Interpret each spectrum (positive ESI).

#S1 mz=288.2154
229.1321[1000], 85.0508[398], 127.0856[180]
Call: Best ion formula, uncertain: C15H30NO4+. This scan alone may not settle the call. RT = 10.5 min

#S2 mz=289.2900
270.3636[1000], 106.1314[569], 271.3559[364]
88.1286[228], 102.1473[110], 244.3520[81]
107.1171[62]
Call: Best ion formula, uncertain: C17H38NO2+. The selected precursor is its M+1 isotope peak. RT = 11.1 min

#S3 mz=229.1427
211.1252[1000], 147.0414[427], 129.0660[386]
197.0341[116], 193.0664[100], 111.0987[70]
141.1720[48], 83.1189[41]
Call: Best ion formula, uncertain: C12H21O4+. This scan alone may not settle the call. Some main peaks are unassigned, so the spectrum may be mixed. RT = 9.2 min

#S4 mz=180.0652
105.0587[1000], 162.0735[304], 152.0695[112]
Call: Tentatively Hippuric acid, O=C(O)CNC(=O)c1ccccc1 (C9H9NO3, [M+H]+). This scan alone may not settle the call. (p = 0.67). RT = 9.6 min.
Annotated peaks: 152.0695 C8H10NO2+ loss of CO
Possible structures for C9H9NO3 [M+H]+ (probability): Hippuric acid, O=C(O)CNC(=O)c1ccccc1, p=0.67; none of these, p=0.33

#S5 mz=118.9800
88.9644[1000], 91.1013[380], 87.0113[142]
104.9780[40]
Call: Likely inorganic or metal-containing ion. This scan alone may not settle the call. (p = 0.78). RT = 10.6 min

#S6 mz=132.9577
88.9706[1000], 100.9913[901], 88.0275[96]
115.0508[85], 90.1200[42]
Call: Likely inorganic or metal-containing ion. This scan alone may not settle the call. (p = 0.66). RT = 9.2 min

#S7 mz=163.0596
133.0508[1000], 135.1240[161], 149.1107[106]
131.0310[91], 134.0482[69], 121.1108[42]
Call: Best ion formula, uncertain: C6H11O5+. This scan alone may not settle the call. (p = 0.70). RT = 10.5 min.
Annotated peaks: 133.0508 C5H9O4+ loss of CH2O

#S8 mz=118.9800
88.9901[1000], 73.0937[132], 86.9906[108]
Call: Likely inorganic or metal-containing ion. This scan alone may not settle the call. (p = 0.78). RT = 10.2 min

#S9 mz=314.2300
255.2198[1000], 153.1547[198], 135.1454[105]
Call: Best ion formula, uncertain: C17H32NO4+. This scan alone may not settle the call. (p = 0.72). RT = 10.8 min

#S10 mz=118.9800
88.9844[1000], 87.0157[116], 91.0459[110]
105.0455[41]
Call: Likely inorganic or metal-containing ion. This scan alone may not settle the call. (p = 0.78). RT = 9.8 min

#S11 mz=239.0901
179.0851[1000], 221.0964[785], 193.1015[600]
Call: Best ion formula, uncertain: C12H15O5+. This scan alone may not settle the call. Some main peaks are unassigned, so the spectrum may be mixed. RT = 10.2 min

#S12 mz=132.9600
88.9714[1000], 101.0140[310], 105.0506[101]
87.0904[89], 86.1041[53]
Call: Likely inorganic or metal-containing ion. This scan alone may not settle the call. (p = 0.78). RT = 9.4 min

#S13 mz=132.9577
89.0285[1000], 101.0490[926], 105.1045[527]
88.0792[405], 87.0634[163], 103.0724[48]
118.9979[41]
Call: Likely inorganic or metal-containing ion. This scan alone may not settle the call. (p = 0.75). RT = 10.1 min

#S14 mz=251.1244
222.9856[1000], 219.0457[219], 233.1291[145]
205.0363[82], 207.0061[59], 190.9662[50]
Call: Best ion formula, uncertain: C12H20NaO4+. This ion alone may not settle the call. Some main peaks are unassigned, so the spectrum may be mixed. RT = 9.2 min

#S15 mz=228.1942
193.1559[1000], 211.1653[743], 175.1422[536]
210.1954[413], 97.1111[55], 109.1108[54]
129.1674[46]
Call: Best ion formula, uncertain: C13H26NO2+. This scan alone may not settle the call. RT = 11.1 min

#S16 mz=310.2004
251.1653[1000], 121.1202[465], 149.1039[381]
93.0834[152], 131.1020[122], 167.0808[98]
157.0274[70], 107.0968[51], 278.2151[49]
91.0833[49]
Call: Ion C15H29NNaO4+, likely [M+Na]+ of C15H29NO4; structure open. This ion alone may not settle the call. (p = 0.71). RT = 10.4 min.
Annotated peaks: 251.1653 C15H23O3+ loss of H6NNaO

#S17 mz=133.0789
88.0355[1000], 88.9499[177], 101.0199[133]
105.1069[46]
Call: Best ion formula, uncertain: C5H13N2S+. This scan alone may not settle the call. (p = 0.82). RT = 9.7 min.
Possible structures for C5H12N2S [M+H]+ (probability): Tetramethylthiourea, CN(C)C(=S)N(C)C, p=0.30; N,N'-Diethylthiourea, CCNC(=S)NCC, p=0.21; 3-ethyl-1,1-dimethylthiourea, CCNC(=S)N(C)C, p=0.04; none of these, p=0.45

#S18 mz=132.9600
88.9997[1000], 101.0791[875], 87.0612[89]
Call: Likely inorganic or metal-containing ion. This scan alone may not settle the call. (p = 0.78). RT = 10.9 min

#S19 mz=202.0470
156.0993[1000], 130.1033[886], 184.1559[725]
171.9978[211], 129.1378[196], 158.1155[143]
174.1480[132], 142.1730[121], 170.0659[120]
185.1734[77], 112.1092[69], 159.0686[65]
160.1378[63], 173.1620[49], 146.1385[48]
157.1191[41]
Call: The ion is C9H9NNaO3+. This ion alone may not settle the call. Some main peaks are unassigned, so the spectrum may be mixed. RT = 9.5 min

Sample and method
Organism: Homo sapiens
MS platform: LTQ Orbitrap Velos (Thermo Scientific)
Preparation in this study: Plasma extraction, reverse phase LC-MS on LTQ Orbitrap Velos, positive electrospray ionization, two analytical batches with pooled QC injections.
Material: maternal plasma
Data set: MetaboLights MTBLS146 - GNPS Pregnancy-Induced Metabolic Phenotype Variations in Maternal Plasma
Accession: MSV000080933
